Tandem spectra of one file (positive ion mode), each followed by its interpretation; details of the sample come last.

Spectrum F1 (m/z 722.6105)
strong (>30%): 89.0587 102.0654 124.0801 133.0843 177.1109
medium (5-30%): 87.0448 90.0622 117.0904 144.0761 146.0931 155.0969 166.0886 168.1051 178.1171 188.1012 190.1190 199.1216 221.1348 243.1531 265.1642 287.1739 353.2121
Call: By mass alone: 144.0761 C5H10N3O2+, 102.0654 C3H8N3O+, 89.0587 C4H9O2+, 87.0448 C4H7O2+. No formula scored well. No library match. RT 4.5 min.

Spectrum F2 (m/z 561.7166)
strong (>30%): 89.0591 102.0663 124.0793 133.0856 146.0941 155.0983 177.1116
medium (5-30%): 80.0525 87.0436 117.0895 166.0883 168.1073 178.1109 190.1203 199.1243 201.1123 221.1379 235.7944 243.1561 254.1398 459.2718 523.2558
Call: By mass alone: 89.0591 C4H9O2+, 87.0436 C4H7O2+. No formula scored well. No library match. RT 4.5 min.

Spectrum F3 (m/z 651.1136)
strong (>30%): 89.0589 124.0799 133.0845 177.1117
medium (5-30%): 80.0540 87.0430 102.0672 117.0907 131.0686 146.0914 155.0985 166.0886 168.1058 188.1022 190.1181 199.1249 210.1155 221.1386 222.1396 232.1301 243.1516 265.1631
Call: By mass alone: 146.0914 C5H12N3O2+, 89.0589 C4H9O2+, 87.0430 C4H7O2+. No formula scored well. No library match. RT 4.5 min.

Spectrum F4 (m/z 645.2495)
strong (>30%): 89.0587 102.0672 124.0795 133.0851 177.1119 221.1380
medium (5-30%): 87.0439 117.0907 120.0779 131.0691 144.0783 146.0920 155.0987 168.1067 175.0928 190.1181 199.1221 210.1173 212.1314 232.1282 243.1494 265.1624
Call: By mass alone: 89.0587 C4H9O2+, 87.0439 C4H7O2+. No formula scored well. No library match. RT 4.5 min.

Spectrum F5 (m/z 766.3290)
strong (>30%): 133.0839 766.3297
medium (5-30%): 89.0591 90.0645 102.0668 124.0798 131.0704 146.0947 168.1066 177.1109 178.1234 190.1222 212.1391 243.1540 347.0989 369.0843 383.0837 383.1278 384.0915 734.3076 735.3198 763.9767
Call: Tentatively COC1C=COC2(C)Oc3c(C)c(O)c4c(O)c(c5c(nc6cc(C)ccn65)c4c3C2=O)NC(=O)C(C)=CC=CC(C)C(O)C(C)C(O)C(C)C(O)C1C (C41H49N3O10, [M+Na]+). This ion alone may not settle the call. Confidence 0.65. RT 4.5 min.
Fragment ions: 102.0668 C3H8N3O+ | 131.0704 C6H11O3+ | 146.0947 C8H13NNa+ | 178.1234 C11H16NO+ | 190.1222 C12H16NO+ | 212.1391 C10H18N3O2+ | 347.0989 C18H16N2NaO4+ | 383.1278 C25H19O4+ | 734.3076 C40H45N3NaO9+ (loss of CH4O) | 766.3297 precursor

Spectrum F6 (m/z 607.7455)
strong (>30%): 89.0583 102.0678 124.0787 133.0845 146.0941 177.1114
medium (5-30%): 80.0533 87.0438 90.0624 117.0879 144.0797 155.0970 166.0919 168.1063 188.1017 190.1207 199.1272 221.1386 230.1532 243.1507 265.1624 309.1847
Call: By mass alone: 144.0797 C10H10N+, 87.0438 C4H7O2+. No formula scored well. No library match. RT 4.5 min.

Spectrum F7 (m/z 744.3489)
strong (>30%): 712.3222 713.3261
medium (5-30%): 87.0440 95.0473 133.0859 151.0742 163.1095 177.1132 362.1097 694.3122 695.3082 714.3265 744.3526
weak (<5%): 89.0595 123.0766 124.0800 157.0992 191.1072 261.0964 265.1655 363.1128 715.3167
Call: Tentatively COC1C=COC2(C)Oc3c(C)c(O)c4c(O)c(c5c(nc6cc(C)ccn65)c4c3C2=O)NC(=O)C(C)=CC=CC(C)C(O)C(C)C(O)C(C)C(O)C1C (C41H49N3O10, [M+H]+). Confidence 0.68. RT 4.5 min.
Possible structures for C41H49N3O10 [M+H]+ (probability): COC1C=COC2(C)Oc3c(C)c(O)c4c(O)c(c5c(nc6cc(C)ccn65)c4c3C2=O)NC(=O)C(C)=CC=CC(C)C(O)C(C)C(O)C(C)C(O)C1C, p=0.68 | not listed, p=0.32
Fragment ions: 87.0440 C4H7O2+ | 151.0742 C9H11O2+ | 191.1072 C12H15O2+ | 694.3122 C40H44N3O8+ (loss of CH6O2) | 712.3222 C40H46N3O9+ (loss of CH4O) | 713.3261 C40H47N3O9+• | 744.3526 precursor

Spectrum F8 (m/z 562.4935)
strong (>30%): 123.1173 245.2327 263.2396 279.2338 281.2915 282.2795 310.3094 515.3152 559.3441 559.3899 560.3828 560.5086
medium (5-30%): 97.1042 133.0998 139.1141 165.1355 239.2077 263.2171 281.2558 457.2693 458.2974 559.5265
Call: By mass alone: 123.1173 C9H15+. No formula scored well. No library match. RT 9.9 min.

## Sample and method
Organism: Homo sapiens
Mass spectrometer: maXis
Preparation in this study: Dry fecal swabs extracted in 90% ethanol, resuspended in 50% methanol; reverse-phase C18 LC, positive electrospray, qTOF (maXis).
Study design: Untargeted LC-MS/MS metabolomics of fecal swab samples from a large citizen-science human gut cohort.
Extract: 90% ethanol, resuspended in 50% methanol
Material: feces
Dataset: AmericanGut3K dataset
Tags: Fecal
Repository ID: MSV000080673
